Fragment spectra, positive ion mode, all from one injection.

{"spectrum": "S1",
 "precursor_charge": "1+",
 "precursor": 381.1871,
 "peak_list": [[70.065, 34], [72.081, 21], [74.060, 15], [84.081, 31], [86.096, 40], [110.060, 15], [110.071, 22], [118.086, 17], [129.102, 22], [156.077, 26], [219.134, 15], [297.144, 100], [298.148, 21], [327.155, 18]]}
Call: Likely formula C15H28N2O9 ([M+H]+, ion C15H29N2O9+). (p = 0.87). Retention time: 23 s.
Assigned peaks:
  70.065 C4H8N+
  72.081 C4H10N+
  74.060 C3H8NO+
  84.081 C5H10N+
  86.096 C5H12N+
  110.060 C6H8NO+
  118.086 C5H12NO2+
  129.102 C6H13N2O+
  219.134 C9H19N2O4+
  297.144 C14H21N2O5+ (loss of CH8O4)
  327.155 C15H23N2O6+ (loss of 3 H2O)

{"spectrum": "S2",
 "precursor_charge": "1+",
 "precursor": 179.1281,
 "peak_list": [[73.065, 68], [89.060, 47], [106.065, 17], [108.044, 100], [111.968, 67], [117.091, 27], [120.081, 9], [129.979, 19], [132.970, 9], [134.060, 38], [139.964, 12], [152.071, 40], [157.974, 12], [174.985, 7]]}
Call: Composition C8H19O4+; not identified further. Much of the strong signal is not assigned to this ion. Retention time: 94 s.

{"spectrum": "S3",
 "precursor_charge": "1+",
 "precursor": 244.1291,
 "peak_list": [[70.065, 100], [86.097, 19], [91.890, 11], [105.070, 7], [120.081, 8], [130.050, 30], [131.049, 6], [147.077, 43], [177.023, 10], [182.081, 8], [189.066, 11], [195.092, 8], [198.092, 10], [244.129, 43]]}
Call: Likely Pro-Gln, NC(=O)CCC(NC(=O)C1CCCN1)C(=O)O or a close isomer (C10H17N3O4, [M+H]+). Class: Carboxylic acids and derivatives. (p = 0.77). Retention time: 153 s.
Assigned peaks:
  70.065 C4H8N+
  86.097 C5H12N+
  105.070 C8H9+
  120.081 C8H10N+
  130.050 C5H8NO3+
  131.049 C9H7O+
  147.077 C5H11N2O3+ (loss of C5H7NO)
  182.081 C9H12NO3+ (loss of CH6N2O)
  244.129 precursor
Possible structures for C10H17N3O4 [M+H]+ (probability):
  Pro-Gln, NC(=O)CCC(NC(=O)C1CCCN1)C(=O)O: 0.77
  something else: 0.23

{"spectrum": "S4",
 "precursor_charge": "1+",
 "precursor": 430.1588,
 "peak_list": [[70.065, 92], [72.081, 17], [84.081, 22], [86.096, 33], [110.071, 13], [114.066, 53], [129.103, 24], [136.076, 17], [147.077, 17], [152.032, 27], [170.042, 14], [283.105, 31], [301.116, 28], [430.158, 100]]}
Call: Likely Tyr-Pro-Glu, NC(Cc1ccc(O)cc1)C(=O)N1CCCC1C(=O)NC(CCC(=O)O)C(=O)O or a close isomer (C19H25N3O7, [M+Na]+). Class: Polypeptides. This ion alone may not settle the call. (p = 0.71). Retention time: 46 s.
Assigned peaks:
  70.065 C4H8N+
  72.081 C4H10N+
  84.081 C5H10N+
  86.096 C5H12N+
  110.071 C5H8N3+
  114.066 C4H8N3O+
  129.103 C6H13N2O+
  136.076 C8H10NO+
  147.077 C5H11N2O3+
  152.032 C5H7NNaO3+
  170.042 C5H9NNaO4+
  283.105 C14H16N2NaO3+
  301.116 C14H18N2NaO4+
  430.158 precursor

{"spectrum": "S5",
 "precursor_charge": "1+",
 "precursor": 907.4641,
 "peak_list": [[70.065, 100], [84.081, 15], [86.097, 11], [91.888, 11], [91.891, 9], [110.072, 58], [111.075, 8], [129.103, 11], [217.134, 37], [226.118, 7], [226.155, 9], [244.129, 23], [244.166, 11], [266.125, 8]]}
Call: By mass alone: 129.103 C6H13N2O+, 110.072 C5H8N3+, 86.097 C5H12N+, 84.081 C5H10N+, 70.065 C4H8N+. Retention time: 142 s.

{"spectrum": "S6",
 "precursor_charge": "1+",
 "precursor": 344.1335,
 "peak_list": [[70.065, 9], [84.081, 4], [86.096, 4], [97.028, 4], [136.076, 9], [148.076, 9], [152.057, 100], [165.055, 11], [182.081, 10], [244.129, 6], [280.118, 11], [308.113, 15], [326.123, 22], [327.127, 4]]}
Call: Tentative composition C15H22NO8+. Retention time: 19 s.

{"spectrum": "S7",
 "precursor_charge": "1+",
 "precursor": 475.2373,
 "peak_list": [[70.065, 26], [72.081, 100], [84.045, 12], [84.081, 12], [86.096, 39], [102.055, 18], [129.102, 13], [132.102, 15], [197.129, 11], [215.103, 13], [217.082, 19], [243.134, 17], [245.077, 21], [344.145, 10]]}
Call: Formula candidates: C18H36N4NaO9+ (100% of fragment height). By mass alone: 132.102 C6H14NO2+, 129.102 C6H13N2O+, 102.055 C4H8NO2+, 86.096 C5H12N+, 84.081 C5H10N+, 84.045 C4H6NO+, 72.081 C4H10N+, 70.065 C4H8N+. Retention time: 123 s.

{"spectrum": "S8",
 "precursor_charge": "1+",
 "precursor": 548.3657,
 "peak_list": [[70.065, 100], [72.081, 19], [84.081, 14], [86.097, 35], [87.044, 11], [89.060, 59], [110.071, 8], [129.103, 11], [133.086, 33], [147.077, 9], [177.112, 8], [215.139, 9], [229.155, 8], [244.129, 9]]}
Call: By mass alone: 147.077 C5H11N2O3+, 133.086 C6H13O3+, 129.103 C6H13N2O+, 110.071 C5H8N3+, 89.060 C4H9O2+, 87.044 C4H7O2+, 86.097 C5H12N+, 84.081 C5H10N+, 72.081 C4H10N+, 70.065 C4H8N+. Retention time: 160 s.

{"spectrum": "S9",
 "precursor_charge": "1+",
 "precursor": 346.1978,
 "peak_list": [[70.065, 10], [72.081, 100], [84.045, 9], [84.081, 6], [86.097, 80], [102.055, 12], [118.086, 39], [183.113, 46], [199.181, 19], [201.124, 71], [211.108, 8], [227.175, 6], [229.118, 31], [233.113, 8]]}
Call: Tentatively Ile-Asp-Val, CCC(C)C(N)C(=O)NC(CC(=O)O)C(=O)NC(C(=O)O)C(C)C or a related isomer (C15H27N3O6, [M+H]+). Class: Polypeptides. (p = 0.52). Retention time: 80 s.
Assigned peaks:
  70.065 C4H8N+
  72.081 C4H10N+
  84.045 C4H6NO+
  84.081 C5H10N+
  86.097 C5H12N+
  102.055 C4H8NO2+
  118.086 C5H12NO2+
  183.113 C9H15N2O2+
  199.181 C11H23N2O+
  201.124 C9H17N2O3+
  211.108 C10H15N2O3+
  227.175 C12H23N2O2+
  229.118 C10H17N2O4+
  233.113 C9H17N2O5+
Possible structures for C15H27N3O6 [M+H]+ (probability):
  Ile-Asp-Val, CCC(C)C(N)C(=O)NC(CC(=O)O)C(=O)NC(C(=O)O)C(C)C: 0.28
  Leu-Asp-Val, CC(C)CC(N)C(=O)NC(CC(=O)O)C(=O)NC(C(=O)O)C(C)C: 0.17
  something else: 0.55

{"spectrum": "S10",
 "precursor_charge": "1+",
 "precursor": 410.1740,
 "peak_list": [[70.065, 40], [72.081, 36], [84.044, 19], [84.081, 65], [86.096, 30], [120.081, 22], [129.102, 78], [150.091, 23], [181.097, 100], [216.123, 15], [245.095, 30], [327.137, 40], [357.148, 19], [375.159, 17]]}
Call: Likely formula C19H27N3O5S ([M+H]+, ion C19H28N3O5S+). This scan alone may not settle the call. (p = 0.87). Retention time: 32 s.
Assigned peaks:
  70.065 C4H8N+
  72.081 C4H10N+
  84.044 C4H6NO+
  84.081 C5H10N+
  86.096 C5H12N+
  120.081 C8H10N+
  129.102 C6H13N2O+
  150.091 C9H12NO+
  181.097 C9H13N2O2+
  216.123 C10H18NO4+
  245.095 C10H17N2O3S+
  327.137 C15H23N2O4S+ (loss of C4H5NO)
  357.148 C16H25N2O5S+ (loss of C3H3N)
Possible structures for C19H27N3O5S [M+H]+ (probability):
  CS(=O)CCC(NC(=O)C1CCCN1)C(=O)NC(Cc1ccccc1)C(=O)O (in silico): 0.12
  CS(=O)CCC(N)C(=O)N1CCCC1C(=O)NC(Cc1ccccc1)C(=O)O (in silico): 0.04
  something else: 0.84

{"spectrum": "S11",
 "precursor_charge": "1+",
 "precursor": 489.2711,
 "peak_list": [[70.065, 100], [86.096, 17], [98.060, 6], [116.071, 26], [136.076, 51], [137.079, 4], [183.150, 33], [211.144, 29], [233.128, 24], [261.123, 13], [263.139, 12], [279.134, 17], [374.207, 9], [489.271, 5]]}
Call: Tentatively CC(C)CC(N)C(=O)N1CCCC1C(=O)NC(Cc1ccc(O)cc1)C(=O)N1CCCC1C(=O)O or a related isomer (C25H36N4O6, [M+H]+). Class: Polypeptides. (p = 0.52). Retention time: 157 s.
Assigned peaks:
  70.065 C4H8N+
  86.096 C5H12N+
  98.060 C5H8NO+
  116.071 C5H10NO2+
  136.076 C8H10NO+
  183.150 C10H19N2O+
  211.144 C11H19N2O2+
  233.128 C13H17N2O2+
  261.123 C14H17N2O3+
  263.139 C14H19N2O3+
  279.134 C14H19N2O4+
  374.207 C20H28N3O4+
  489.271 precursor
Possible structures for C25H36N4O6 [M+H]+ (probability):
  CC(C)CC(N)C(=O)N1CCCC1C(=O)NC(Cc1ccc(O)cc1)C(=O)N1CCCC1C(=O)O: 0.11
  something else: 0.89

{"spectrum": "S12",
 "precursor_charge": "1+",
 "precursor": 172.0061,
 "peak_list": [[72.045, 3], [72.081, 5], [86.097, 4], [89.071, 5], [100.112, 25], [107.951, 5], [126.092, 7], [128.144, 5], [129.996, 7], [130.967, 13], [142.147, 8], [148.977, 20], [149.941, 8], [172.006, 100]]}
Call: Neutral losses: C2H2O to 129.996. Retention time: 101 s.

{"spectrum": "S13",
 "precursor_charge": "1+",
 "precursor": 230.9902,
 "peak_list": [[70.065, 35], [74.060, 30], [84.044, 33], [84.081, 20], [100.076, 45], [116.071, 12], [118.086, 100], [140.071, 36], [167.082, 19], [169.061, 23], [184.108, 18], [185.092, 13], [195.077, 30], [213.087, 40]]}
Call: No annotation. Retention time: 17 s.

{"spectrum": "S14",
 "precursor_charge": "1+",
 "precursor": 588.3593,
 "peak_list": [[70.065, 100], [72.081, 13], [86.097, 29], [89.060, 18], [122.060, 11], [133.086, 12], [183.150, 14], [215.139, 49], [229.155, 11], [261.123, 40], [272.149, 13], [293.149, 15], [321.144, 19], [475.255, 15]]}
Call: Tentative composition C26H54NO13+. This spectrum alone may not be enough to confirm it. (p = 0.68). Retention time: 159 s.
Assigned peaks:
  89.060 C4H9O2+
  133.086 C6H13O3+
  272.149 C13H22NO5+
  475.255 C23H39O10+

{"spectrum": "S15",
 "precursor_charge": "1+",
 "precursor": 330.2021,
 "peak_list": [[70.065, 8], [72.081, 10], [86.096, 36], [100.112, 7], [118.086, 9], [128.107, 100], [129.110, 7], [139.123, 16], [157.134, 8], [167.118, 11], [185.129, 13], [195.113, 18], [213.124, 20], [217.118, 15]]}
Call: Likely formula C15H27N3O5 ([M+H]+, ion C15H28N3O5+). Class: Carboxylic acids and derivatives. (p = 0.85). Retention time: 154 s.
Assigned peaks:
  70.065 C4H8N+
  72.081 C4H10N+
  86.096 C5H12N+
  100.112 C6H14N+
  118.086 C5H12NO2+
  128.107 C7H14NO+
  139.123 C8H15N2+
  157.134 C8H17N2O+
  167.118 C9H15N2O+
  185.129 C9H17N2O2+
  195.113 C10H15N2O2+
  213.124 C10H17N2O3+
  217.118 C9H17N2O4+

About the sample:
Organism or sample type: Lactobacillus rhamnosus
MS platform: Q Exactive
Preparation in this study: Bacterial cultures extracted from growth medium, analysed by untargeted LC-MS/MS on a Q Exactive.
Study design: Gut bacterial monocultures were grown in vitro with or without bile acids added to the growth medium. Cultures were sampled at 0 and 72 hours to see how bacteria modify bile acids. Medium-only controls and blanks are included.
Material: bacterial culture
Time: 72 h
Treatment: no bile acids (control)
Strain: G000195375 | Lacticaseibacillus rhamnosus ATCC 8530
Title: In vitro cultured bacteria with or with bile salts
Tags: Bile acids, Mono-culture
